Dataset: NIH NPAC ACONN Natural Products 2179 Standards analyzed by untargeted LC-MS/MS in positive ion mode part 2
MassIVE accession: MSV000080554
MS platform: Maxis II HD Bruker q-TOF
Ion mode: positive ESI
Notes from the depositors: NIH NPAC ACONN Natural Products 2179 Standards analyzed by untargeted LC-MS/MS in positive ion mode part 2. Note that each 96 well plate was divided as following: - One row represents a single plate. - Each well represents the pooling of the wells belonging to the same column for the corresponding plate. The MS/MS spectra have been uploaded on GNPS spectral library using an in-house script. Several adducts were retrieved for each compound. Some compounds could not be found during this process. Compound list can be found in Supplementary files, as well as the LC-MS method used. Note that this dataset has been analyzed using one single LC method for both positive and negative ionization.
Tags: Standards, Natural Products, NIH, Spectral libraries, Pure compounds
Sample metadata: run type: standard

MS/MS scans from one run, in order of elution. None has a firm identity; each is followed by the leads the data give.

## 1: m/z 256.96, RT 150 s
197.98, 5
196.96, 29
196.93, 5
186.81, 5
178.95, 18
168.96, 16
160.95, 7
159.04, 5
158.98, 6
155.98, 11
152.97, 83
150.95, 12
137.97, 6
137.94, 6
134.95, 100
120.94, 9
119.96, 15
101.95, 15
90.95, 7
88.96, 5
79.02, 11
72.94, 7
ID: Reads as inorganic or metal-containing ion.

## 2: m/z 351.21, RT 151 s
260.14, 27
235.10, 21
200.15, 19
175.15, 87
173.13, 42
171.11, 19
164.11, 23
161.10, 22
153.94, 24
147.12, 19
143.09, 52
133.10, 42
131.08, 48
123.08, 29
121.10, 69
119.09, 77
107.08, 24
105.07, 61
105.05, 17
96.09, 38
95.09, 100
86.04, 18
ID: [M+H]+ of C20H30O5; best candidate, uncertain: CC(C)=C1CC2C(C)(CCC(OC(=O)C3(C)OC3C)C2(C)O)CC1=O.
Ranked candidates for C20H30O5 [M+H]+: CC(C)=C1CC2C(C)(CCC(OC(=O)C3(C)OC3C)C2(C)O)CC1=O (0.54); other (0.46)

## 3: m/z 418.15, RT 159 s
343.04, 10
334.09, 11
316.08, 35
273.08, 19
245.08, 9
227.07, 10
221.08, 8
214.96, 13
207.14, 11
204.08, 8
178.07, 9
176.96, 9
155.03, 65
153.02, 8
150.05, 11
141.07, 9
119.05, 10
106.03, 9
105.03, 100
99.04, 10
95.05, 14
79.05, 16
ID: [M+H]+ of C21H23NO8, probably pseurotin F2, CCC=CC(O)C(O)C1=C(C)C(=O)C2(O1)C(=O)NC(O)(C(=O)c1ccccc1)C2O.
Ranked candidates for C21H23NO8 [M+H]+: pseurotin F2, CCC=CC(O)C(O)C1=C(C)C(=O)C2(O1)C(=O)NC(O)(C(=O)c1ccccc1)C2O (0.82); other (0.18)
